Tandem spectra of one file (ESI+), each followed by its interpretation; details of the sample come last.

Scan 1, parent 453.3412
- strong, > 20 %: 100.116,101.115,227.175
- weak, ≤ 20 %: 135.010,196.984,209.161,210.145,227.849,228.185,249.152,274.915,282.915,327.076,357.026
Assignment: Best ion formula, uncertain: C24H45N4O4+. A better scan would help confirm this. Much of the strong signal is not assigned to this ion. RT = 77 s

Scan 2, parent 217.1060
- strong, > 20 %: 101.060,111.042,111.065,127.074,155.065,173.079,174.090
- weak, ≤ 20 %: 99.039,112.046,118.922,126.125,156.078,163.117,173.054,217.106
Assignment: Tentatively Azimexon, CC(C)(N1CC1C#N)N1CC1C(N)=O (C9H14N4O, [M+Na]+). RT = 178 s.
Assigned peaks: 111.042 C4H5N3O+•; 173.079 C7H10N4Na+; 217.106 C9H14N4NaO+ (precursor)
Ranked candidates for C9H14N4O [M+Na]+: 56% Azimexon, CC(C)(N1CC1C#N)N1CC1C(N)=O; 44% something else

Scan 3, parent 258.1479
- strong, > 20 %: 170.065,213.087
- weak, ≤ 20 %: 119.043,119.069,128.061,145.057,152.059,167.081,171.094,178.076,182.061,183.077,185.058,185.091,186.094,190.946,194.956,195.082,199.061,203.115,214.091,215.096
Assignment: The ion is C16H20NO2+. A better scan would help confirm this. Much of the strong signal is not assigned to this ion. RT = 181 s

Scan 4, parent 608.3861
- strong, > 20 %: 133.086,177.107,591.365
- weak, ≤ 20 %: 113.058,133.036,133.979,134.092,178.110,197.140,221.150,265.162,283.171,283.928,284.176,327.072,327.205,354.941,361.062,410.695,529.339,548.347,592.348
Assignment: Likely HO-PEG13-OH, OCCOCCOCCOCCOCCOCCOCCOCCOCCOCCOCCOCCOCCO (C26H54O14, [M+NH4]+). A better scan would help confirm this. RT = 194 s.
Assigned peaks: 133.086 C6H13O3+ (*CCOCCOCCO); 283.171 C19H23O2+
Ranked candidates for C26H54O14 [M+NH4]+: 80% HO-PEG13-OH, OCCOCCOCCOCCOCCOCCOCCOCCOCCOCCOCCOCCOCCO; 20% something else

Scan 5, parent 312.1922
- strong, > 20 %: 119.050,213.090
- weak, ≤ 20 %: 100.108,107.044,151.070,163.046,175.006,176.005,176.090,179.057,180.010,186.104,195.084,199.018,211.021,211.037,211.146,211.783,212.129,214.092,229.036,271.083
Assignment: Tentative formulas, best first: C15H26N3O4+ (score 0.09, explains 40%). RT = 226 s

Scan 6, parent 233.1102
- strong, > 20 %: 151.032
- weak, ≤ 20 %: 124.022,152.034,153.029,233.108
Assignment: Likely N-Cyclohexyl-1,3-benzothiazol-2-amine, c1ccc2sc(NC3CCCCC3)nc2c1 (C13H16N2S, [M+H]+). RT = 253 s.
Assigned peaks: 151.032 C7H7N2S+ (*Nc1nc2ccccc2s1); 233.108 C13H17N2S+ (precursor)
Ranked candidates for C13H16N2S [M+H]+: 76% N-Cyclohexyl-1,3-benzothiazol-2-amine, c1ccc2sc(NC3CCCCC3)nc2c1; 24% something else

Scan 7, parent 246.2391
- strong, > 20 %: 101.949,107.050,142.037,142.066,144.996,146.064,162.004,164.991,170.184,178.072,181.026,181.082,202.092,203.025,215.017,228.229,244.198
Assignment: Losses from the precursor: H2O to 228.229. RT = 259 s

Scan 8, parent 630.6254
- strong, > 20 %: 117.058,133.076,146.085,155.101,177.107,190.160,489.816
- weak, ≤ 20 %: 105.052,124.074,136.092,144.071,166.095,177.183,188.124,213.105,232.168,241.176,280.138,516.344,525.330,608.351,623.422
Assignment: By mass alone: 133.076 C8H9N2+. RT = 262 s

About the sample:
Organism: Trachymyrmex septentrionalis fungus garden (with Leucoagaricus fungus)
Mass spectrometer: maXis
Method: UPLC C18 reversed phase, maXis Q-TOF, ESI positive
Extract: dichloromethane-methanol 2:1
Material: fungus garden
Health: healthy
Setting: North Carolina (colony collection site)
Latitude and longitude as deposited: 34.68 N, 78.60 W
Data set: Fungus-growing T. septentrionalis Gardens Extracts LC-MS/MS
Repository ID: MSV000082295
